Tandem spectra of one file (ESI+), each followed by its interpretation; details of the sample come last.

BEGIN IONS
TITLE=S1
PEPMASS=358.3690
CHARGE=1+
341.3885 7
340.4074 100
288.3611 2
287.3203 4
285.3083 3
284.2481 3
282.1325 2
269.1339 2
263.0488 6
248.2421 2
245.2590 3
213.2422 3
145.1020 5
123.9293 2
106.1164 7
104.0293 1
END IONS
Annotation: Ion formula C22H48NO2+; adduct and structure open. A better scan would help confirm this. Eluted at 987 s.

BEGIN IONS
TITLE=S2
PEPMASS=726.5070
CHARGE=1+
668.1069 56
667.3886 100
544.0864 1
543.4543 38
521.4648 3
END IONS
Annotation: Ion formula probably C38H74NNaO8P+. A better scan would help confirm this. Much of the strong signal is not assigned to this ion. Eluted at 981 s.

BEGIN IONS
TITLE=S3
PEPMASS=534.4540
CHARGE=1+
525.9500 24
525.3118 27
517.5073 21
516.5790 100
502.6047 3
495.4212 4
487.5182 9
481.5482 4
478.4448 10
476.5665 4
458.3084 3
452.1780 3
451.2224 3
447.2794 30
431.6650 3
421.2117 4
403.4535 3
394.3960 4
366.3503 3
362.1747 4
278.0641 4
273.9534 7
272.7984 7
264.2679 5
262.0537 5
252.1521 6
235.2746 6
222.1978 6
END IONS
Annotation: Ion formula probably C33H60NO4+. A better scan would help confirm this. Much of the strong signal is not assigned to this ion. Eluted at 948 s.

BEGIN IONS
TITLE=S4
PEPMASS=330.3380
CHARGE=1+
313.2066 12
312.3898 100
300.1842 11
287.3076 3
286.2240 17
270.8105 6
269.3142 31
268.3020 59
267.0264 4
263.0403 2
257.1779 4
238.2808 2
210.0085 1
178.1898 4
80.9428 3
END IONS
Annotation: Ion formula C20H44NO2+; adduct and structure open. Much of the strong signal is not assigned to this ion. Eluted at 955 s.

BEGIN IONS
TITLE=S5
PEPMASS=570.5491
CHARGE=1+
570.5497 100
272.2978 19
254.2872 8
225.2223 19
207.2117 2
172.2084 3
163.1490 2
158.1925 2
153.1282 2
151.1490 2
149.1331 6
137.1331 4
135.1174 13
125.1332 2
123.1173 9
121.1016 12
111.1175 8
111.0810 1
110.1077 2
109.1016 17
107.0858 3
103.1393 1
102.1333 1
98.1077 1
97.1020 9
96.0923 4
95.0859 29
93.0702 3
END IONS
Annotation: Small ions: 163.1490 C12H19+, 153.1282 C10H17O+, 151.1490 C11H19+, 149.1331 C11H17+, 137.1331 C10H17+, 135.1174 C10H15+, 125.1332 C9H17+, 123.1173 C9H15+, 121.1016 C9H13+, 111.1175 C8H15+, 109.1016 C8H13+, 107.0858 C8H11+, 97.1020 C7H13+, 95.0859 C7H11+, 93.0702 C7H9+. No confident formula. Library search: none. Eluted at 957 s.

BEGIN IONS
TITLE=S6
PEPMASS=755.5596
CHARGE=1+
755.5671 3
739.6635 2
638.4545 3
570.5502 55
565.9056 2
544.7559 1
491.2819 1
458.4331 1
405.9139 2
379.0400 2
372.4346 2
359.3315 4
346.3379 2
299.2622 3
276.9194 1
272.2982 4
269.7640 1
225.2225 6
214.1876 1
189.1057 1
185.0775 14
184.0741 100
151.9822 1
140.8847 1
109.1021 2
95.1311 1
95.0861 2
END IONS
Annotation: Ranked ion formulas (unconfirmed): C45H75N2O7+, score 0.19. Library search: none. Eluted at 974 s.

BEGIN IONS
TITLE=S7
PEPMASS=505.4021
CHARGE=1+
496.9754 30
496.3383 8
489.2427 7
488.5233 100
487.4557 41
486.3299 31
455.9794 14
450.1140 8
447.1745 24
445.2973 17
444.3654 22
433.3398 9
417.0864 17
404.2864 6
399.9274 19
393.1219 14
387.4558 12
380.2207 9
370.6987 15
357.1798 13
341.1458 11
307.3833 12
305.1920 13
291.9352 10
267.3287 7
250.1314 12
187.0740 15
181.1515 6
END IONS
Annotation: Ion formula probably C30H53N2O4+. A better scan would help confirm this. Much of the strong signal is not assigned to this ion. Eluted at 960 s.

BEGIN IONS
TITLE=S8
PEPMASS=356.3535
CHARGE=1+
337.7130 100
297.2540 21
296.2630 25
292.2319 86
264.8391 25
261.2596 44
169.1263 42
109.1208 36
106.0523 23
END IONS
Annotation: Ion formula C22H46NO2+; adduct and structure open. Much of the strong signal is not assigned to this ion. Eluted at 980 s.

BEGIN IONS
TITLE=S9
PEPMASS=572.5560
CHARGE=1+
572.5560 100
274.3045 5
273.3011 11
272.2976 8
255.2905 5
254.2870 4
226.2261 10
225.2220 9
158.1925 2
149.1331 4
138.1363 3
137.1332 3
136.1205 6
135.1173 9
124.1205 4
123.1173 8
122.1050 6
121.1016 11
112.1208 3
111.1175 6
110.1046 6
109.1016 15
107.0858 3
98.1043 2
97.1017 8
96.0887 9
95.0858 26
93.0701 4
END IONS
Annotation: Small ions: 149.1331 C11H17+, 137.1332 C10H17+, 135.1173 C10H15+, 123.1173 C9H15+, 121.1016 C9H13+, 111.1175 C8H15+, 109.1016 C8H13+, 107.0858 C8H11+, 97.1017 C7H13+, 95.0858 C7H11+, 93.0701 C7H9+. No confident formula. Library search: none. Eluted at 976 s.

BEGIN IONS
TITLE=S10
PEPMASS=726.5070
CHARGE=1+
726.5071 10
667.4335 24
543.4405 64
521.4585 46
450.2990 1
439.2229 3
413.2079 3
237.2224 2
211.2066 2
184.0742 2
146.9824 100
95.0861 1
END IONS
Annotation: Ion C38H74NNaO8P+, likely [M+Na]+ of C38H74NO8P; structure open. Confidence 0.87. Eluted at 981 s.
Peak assignments: 726.5071 precursor | 667.4335 C35H65NaO8P+ (C3H9N lost) | 543.4405 C33H60NaO4+ | 521.4585 C33H61O4+ | 146.9824 C2H5NaO4P+

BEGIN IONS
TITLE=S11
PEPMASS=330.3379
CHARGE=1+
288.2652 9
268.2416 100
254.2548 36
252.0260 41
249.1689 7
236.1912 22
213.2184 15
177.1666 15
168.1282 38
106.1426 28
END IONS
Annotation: Ion formula probably C20H44NO2+. Much of the strong signal is not assigned to this ion. Eluted at 974 s.

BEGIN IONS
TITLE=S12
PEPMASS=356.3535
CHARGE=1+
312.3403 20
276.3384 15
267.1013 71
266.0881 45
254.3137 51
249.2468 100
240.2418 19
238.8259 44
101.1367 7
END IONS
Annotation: Ion formula C22H46NO2+; adduct and structure open. Much of the strong signal is not assigned to this ion. Eluted at 952 s.

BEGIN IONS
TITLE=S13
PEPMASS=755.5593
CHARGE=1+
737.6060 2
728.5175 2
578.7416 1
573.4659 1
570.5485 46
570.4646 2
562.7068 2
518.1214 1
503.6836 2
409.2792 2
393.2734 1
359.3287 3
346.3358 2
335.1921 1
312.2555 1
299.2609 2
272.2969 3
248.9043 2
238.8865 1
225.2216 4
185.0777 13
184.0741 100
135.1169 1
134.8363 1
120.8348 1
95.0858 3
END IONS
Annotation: Ranked ion formulas (unconfirmed): C45H75N2O7+, score 0.14. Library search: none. Eluted at 982 s.

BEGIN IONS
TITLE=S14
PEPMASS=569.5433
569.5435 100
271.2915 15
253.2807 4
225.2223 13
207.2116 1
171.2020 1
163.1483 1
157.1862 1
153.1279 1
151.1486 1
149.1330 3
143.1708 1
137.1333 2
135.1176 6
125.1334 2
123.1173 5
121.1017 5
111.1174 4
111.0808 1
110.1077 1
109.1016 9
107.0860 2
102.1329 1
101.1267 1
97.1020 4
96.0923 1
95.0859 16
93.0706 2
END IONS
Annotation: Small ions: 153.1279 C10H17O+, 151.1486 C11H19+, 149.1330 C11H17+, 137.1333 C10H17+, 135.1176 C10H15+, 125.1334 C9H17+, 123.1173 C9H15+, 121.1017 C9H13+, 111.1174 C8H15+, 109.1016 C8H13+, 107.0860 C8H11+, 97.1020 C7H13+, 95.0859 C7H11+, 93.0706 C7H9+. No confident formula. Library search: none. Eluted at 978 s.

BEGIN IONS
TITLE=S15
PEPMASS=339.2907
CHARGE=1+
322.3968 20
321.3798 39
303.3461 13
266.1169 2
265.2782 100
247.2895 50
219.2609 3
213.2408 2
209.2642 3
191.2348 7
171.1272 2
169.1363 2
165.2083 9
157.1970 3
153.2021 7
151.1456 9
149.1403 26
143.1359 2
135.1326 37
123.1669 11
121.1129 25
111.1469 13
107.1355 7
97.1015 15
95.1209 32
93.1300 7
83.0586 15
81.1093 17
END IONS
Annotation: Ion formula probably C21H39O3+. A better scan would help confirm this. Much of the strong signal is not assigned to this ion. Eluted at 956 s.

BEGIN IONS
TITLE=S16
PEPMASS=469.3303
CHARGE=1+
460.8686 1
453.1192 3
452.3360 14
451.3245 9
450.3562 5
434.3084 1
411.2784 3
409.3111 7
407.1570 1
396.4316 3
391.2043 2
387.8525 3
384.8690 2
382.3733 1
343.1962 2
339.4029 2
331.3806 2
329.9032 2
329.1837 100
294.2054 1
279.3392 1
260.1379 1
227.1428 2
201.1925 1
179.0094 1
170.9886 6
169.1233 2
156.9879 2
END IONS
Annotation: Ion formula probably C28H46NaO4+. Another ion of the same compound would help confirm this. Much of the strong signal is not assigned to this ion. Eluted at 958 s.

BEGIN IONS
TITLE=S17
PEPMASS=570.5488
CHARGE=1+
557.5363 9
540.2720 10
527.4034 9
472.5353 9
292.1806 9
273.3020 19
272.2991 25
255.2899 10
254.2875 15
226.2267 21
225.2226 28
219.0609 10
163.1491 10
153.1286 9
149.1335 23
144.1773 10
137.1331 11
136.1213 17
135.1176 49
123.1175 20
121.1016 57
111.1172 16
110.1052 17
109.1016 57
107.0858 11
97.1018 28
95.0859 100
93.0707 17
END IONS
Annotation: Ion formula probably C35H72NO4+. A better scan would help confirm this. Confidence 0.66. Eluted at 986 s.
Peak assignments: 225.2226 C15H29O+ | 163.1491 C12H19+ | 153.1286 C10H17O+ | 149.1335 C11H17+ | 137.1331 C10H17+ | 135.1176 C10H15+ | 123.1175 C9H15+ | 121.1016 C9H13+ | 111.1172 C8H15+ | 109.1016 C8H13+ | 107.0858 C8H11+ | 97.1018 C7H13+ | 95.0859 C7H11+ | 93.0707 C7H9+

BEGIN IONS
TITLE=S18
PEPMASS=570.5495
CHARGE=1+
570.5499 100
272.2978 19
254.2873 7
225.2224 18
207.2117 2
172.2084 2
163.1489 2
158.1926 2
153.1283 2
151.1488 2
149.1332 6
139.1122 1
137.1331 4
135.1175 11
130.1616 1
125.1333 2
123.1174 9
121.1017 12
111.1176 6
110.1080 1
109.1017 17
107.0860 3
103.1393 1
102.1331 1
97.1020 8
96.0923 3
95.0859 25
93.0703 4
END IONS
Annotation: Small ions: 163.1489 C12H19+, 153.1283 C10H17O+, 151.1488 C11H19+, 149.1332 C11H17+, 139.1122 C9H15O+, 137.1331 C10H17+, 135.1175 C10H15+, 125.1333 C9H17+, 123.1174 C9H15+, 121.1017 C9H13+, 111.1176 C8H15+, 109.1017 C8H13+, 107.0860 C8H11+, 97.1020 C7H13+, 95.0859 C7H11+, 93.0703 C7H9+. No confident formula. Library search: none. Eluted at 975 s.

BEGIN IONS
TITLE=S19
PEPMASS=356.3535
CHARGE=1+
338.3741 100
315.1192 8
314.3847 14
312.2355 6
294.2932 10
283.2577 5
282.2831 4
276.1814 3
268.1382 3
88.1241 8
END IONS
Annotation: Ion formula probably C22H46NO2+. Much of the strong signal is not assigned to this ion. Eluted at 962 s.

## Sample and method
Organism: Homo sapiens
Instrument: LTQ Orbitrap Velos
This injection: time: 48 h; material: cells; treatment: viral protein S plasmid; strain: HEK293T
Data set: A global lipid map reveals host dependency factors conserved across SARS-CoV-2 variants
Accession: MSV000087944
